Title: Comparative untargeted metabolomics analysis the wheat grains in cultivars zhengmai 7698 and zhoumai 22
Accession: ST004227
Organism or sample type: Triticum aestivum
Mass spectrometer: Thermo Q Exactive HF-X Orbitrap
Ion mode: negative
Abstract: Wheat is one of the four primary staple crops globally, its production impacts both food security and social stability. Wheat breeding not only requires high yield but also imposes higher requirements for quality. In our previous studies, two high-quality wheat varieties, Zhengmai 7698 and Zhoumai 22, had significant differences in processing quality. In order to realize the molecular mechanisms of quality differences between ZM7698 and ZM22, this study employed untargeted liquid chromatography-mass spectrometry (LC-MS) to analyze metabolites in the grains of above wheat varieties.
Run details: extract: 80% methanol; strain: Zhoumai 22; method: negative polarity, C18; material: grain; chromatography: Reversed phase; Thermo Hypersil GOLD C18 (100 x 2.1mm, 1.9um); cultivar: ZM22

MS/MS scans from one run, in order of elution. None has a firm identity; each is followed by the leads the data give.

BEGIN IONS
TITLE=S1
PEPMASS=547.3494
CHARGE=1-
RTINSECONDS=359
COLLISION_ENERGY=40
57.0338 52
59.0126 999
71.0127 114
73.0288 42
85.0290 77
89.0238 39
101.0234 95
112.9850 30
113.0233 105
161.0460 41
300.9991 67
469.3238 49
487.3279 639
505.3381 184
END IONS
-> Tentative composition C28H51O10-. Another ion of the same compound would help confirm this.
Assigned peaks: 57.0338: C3H5O-; 59.0126: C2H3O2-; 71.0127: C3H3O2-; 73.0288: C3H5O2-; 85.0290: C4H5O2-; 101.0234: C4H5O3-; 113.0233: C5H5O3-

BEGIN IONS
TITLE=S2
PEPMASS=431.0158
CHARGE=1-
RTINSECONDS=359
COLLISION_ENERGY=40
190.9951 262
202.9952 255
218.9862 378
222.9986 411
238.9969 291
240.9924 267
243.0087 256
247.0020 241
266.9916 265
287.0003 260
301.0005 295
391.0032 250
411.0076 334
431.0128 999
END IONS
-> Neutral losses: HF to 411.0076. No confident formula. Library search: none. The spectrum may be mixed.

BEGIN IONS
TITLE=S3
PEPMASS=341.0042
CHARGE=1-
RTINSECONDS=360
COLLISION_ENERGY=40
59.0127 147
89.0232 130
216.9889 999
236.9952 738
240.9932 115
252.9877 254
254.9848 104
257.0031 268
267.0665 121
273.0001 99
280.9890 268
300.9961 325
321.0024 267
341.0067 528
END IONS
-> No confident formula. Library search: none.

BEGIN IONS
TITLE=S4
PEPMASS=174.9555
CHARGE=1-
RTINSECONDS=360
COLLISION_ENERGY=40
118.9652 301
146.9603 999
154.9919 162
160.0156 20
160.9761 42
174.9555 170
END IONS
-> Likely inorganic or metal-containing ion. This scan alone may not settle the call.

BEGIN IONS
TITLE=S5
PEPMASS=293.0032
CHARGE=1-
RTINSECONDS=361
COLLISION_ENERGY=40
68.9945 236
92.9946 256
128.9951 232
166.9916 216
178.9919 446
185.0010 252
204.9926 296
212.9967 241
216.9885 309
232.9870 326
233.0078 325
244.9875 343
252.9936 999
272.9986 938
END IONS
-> Likely metal adduct ion. The spectrum may be mixed.

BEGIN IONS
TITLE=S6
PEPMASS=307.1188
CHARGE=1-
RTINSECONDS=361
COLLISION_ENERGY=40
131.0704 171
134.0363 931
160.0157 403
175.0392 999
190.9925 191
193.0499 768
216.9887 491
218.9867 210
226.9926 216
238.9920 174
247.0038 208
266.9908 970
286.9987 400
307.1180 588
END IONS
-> [M-H]- of C16H20O6; a weak lead is COc1cc(C=CC(=O)OCCCCCC(=O)O)ccc1O or something close to it. The spectrum may be mixed.

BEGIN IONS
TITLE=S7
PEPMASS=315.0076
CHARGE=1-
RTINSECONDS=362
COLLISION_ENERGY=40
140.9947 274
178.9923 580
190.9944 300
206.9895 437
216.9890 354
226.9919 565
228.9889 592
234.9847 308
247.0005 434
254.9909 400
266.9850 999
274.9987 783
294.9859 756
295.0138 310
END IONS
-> Reads as cobalt adduct ion (CoC7H16N2O6S-). The spectrum may be mixed.

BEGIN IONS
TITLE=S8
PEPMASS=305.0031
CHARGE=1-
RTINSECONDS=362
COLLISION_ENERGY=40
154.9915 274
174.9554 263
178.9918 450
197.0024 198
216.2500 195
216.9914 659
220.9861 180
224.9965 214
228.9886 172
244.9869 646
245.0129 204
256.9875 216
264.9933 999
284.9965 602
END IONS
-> Likely metal adduct ion. The spectrum may be mixed.

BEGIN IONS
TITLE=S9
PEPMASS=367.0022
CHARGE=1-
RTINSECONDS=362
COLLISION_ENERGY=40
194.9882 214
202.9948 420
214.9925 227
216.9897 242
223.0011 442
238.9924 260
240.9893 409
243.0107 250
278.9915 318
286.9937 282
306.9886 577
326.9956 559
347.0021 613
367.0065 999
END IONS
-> Likely metal adduct ion. The spectrum may be mixed.

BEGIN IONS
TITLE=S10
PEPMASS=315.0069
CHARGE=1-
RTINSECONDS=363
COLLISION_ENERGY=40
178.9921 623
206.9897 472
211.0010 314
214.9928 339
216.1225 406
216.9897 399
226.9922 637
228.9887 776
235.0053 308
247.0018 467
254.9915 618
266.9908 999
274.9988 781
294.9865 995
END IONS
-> Reads as cobalt adduct ion (CoC7H16N2O6S-). The spectrum may be mixed.

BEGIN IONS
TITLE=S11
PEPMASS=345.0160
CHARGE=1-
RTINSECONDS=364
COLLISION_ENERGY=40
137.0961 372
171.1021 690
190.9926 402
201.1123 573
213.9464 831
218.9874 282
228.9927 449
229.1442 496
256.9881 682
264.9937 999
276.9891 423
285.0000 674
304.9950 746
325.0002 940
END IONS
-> No confident formula. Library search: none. The spectrum may be mixed.

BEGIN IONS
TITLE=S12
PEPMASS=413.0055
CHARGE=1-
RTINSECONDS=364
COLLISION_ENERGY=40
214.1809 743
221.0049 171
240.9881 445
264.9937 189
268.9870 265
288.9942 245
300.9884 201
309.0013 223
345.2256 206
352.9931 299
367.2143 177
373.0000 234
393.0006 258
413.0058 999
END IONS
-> Likely metal adduct ion. The spectrum may be mixed.

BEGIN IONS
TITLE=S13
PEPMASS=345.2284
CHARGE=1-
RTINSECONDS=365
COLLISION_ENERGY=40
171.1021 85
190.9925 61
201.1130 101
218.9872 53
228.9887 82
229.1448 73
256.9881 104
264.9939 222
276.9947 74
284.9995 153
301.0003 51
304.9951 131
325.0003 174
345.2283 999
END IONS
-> No confident formula. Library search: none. The spectrum may be mixed.

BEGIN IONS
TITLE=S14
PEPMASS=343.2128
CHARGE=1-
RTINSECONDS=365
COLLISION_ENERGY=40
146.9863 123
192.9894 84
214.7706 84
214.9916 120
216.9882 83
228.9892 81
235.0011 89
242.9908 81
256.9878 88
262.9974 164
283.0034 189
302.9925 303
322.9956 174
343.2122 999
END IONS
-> Tentative composition C18H31O6-. This scan alone may not settle the call. The spectrum may be mixed.

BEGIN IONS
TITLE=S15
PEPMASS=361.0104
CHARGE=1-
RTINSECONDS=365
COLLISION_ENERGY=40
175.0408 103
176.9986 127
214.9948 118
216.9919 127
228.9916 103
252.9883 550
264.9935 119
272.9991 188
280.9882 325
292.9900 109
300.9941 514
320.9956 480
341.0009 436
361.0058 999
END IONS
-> Neutral losses: HF to 341.0009. No confident formula. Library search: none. The spectrum may be mixed.
